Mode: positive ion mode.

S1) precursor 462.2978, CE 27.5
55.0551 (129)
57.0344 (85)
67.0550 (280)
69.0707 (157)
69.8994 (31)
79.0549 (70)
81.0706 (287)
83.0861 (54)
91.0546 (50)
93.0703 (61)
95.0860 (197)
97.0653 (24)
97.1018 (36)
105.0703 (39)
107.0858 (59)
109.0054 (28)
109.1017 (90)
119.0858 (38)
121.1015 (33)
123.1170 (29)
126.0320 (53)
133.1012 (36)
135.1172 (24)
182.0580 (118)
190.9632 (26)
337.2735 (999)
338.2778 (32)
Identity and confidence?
Probably LPE O-18:3, C23H44NO6P, as [M+H]+.
Fragment ions: 55.0551 C4H7+; 57.0344 C3H5O+; 67.0550 C5H7+; 69.0707 C5H9+; 79.0549 C6H7+; 81.0706 C6H9+; 83.0861 C6H11+; 91.0546 C7H7+; 93.0703 C7H9+; 95.0860 C7H11+; 107.0858 C8H11+; 109.1017 C8H13+; 126.0320 C2H9NO3P+; 182.0580 C5H13NO4P+; 337.2735 C21H37O3+

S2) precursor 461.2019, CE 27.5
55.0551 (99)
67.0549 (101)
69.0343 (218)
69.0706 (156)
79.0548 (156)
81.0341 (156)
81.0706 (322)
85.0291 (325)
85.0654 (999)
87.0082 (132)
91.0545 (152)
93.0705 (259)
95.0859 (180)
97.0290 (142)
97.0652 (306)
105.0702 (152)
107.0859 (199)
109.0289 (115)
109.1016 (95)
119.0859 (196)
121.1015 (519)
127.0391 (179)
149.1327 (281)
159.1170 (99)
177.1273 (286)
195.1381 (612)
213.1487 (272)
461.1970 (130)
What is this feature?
C21H33O11+; most likely C21H32O11 as [M+H]+. No structure assigned.
Fragment ions: 55.0551 C4H7+; 67.0549 C5H7+; 69.0343 C4H5O+; 69.0706 C5H9+; 79.0548 C6H7+; 81.0341 C5H5O+; 81.0706 C6H9+; 85.0291 C4H5O2+; 85.0654 C5H9O+; 87.0082 C3H3O3+; 91.0545 C7H7+; 93.0705 C7H9+; 95.0859 C7H11+; 97.0290 C5H5O2+; 97.0652 C6H9O+; 105.0702 C8H9+; 107.0859 C8H11+; 109.0289 C6H5O2+; 109.1016 C8H13+; 119.0859 C9H11+; 121.1015 C9H13+; 127.0391 C6H7O3+; 149.1327 C11H17+; 159.1170 C12H15+; 177.1273 C12H17O+; 195.1381 C12H19O2+; 213.1487 C12H21O3+

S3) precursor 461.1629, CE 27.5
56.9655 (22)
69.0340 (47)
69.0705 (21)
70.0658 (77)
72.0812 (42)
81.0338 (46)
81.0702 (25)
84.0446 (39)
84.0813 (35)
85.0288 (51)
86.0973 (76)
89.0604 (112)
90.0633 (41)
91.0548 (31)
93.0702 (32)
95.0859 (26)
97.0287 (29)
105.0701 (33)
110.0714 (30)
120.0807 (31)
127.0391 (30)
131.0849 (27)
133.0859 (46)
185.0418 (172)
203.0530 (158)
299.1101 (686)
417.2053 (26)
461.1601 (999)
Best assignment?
Mass differences fit C6H10O5 to 299.1101. Low-mass fragments fit 133.0859 C6H13O3+, 89.0604 C4H9O2+, 85.0288 C4H5O2+, 84.0813 C5H10N+, 84.0446 C4H6NO+, 81.0338 C5H5O+, 72.0812 C4H10N+, 69.0340 C4H5O+. Often a marker: 89.0604 (polyethylene glycol unit); isomers are possible.

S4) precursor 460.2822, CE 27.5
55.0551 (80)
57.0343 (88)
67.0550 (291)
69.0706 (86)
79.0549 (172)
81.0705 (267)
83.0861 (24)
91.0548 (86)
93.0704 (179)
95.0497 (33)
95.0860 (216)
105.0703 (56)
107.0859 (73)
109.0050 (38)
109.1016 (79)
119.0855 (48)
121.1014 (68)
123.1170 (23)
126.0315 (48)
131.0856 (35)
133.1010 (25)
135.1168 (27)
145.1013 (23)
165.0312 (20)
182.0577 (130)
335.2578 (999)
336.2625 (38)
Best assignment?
Tentative formulas, best first: C23H43NO6P+ 0.31. Low-mass fragments fit 121.1014 C9H13+, 109.1016 C8H13+, 107.0859 C8H11+, 105.0703 C8H9+, 95.0860 C7H11+, 93.0704 C7H9+, 91.0548 C7H7+, 81.0705 C6H9+.

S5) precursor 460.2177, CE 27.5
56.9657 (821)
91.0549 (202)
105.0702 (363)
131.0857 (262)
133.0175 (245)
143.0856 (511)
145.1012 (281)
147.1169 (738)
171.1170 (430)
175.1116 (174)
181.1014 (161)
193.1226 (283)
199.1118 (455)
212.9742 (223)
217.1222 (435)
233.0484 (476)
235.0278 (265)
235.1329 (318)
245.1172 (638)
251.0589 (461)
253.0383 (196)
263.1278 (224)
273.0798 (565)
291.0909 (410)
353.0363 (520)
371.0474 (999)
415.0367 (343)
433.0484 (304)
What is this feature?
Composition C21H34NO10+; not identified further.
Fragment ions: 91.0549 C7H7+; 105.0702 C8H9+; 131.0857 C10H11+; 143.0856 C11H11+; 145.1012 C11H13+; 147.1169 C11H15+; 171.1170 C13H15+; 175.1116 C12H15O+; 181.1014 C14H13+; 193.1226 C12H17O2+; 199.1118 C14H15O+; 217.1222 C14H17O2+; 235.1329 C14H19O3+; 245.1172 C15H17O3+; 251.0589 C15H9NO3+•; 263.1278 C15H19O4+

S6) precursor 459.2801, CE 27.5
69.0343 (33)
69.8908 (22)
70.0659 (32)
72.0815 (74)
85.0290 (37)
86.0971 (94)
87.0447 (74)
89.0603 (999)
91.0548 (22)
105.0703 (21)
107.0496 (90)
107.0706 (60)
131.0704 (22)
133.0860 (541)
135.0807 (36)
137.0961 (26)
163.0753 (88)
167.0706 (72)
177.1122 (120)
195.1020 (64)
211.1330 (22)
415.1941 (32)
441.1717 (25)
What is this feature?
[M+H]+ of C20H42O11, probably decaethylene glycol, OCCOCCOCCOCCOCCOCCOCCOCCOCCOCCO. Likely class: Organooxygen compounds.
Ranked candidates for C20H42O11 [M+H]+: decaethylene glycol, OCCOCCOCCOCCOCCOCCOCCOCCOCCOCCO 0.86; none of these 0.14
Fragment ions: 87.0447 C4H7O2+; 89.0603 C4H9O2+; 107.0496 C7H7O+; 107.0706 C4H11O3+; 133.0860 C6H13O3+; 163.0753 C10H11O2+; 167.0706 C9H11O3+; 177.1122 C8H17O4+; 195.1020 C11H15O3+

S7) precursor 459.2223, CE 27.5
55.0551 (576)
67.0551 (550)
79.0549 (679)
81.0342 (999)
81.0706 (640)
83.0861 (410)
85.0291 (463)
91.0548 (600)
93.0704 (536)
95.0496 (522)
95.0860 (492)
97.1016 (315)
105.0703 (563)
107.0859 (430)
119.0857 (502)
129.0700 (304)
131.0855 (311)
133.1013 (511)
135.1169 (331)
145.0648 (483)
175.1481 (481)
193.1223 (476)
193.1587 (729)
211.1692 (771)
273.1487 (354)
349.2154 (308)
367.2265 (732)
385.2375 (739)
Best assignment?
Tentative composition C22H35O10+.
Fragment ions: 55.0551 C4H7+; 67.0551 C5H7+; 79.0549 C6H7+; 81.0342 C5H5O+; 81.0706 C6H9+; 83.0861 C6H11+; 85.0291 C4H5O2+; 91.0548 C7H7+; 93.0704 C7H9+; 95.0496 C6H7O+; 95.0860 C7H11+; 97.1016 C7H13+; 105.0703 C8H9+; 107.0859 C8H11+; 119.0857 C9H11+; 129.0700 C10H9+; 131.0855 C10H11+; 133.1013 C10H13+; 135.1169 C10H15+; 145.0648 C10H9O+; 175.1481 C13H19+; 193.1223 C12H17O2+; 193.1587 C13H21O+; 211.1692 C13H23O2+

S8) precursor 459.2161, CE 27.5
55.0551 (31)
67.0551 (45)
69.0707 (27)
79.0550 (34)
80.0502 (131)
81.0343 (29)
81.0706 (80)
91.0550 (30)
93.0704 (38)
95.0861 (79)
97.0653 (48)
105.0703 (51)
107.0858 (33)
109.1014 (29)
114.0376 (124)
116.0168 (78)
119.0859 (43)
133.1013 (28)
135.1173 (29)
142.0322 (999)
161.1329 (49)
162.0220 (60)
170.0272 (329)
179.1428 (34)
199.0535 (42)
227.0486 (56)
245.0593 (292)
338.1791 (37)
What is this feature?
Tentative composition C21H35N2O7S+.
Fragment ions: 67.0551 C5H7+; 80.0502 C5H6N+; 81.0706 C6H9+; 95.0861 C7H11+; 97.0653 C6H9O+; 105.0703 C8H9+; 114.0376 C5H8NS+; 116.0168 C4H6NOS+; 119.0859 C9H11+; 142.0322 C6H8NOS+; 161.1329 C12H17+; 162.0220 C5H8NO3S+; 170.0272 C7H8NO2S+; 199.0535 C8H11N2O2S+; 227.0486 C9H11N2O3S+

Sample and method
Source given for the study: Taraxacum mongolicum
Instrument: Q Exactive
Data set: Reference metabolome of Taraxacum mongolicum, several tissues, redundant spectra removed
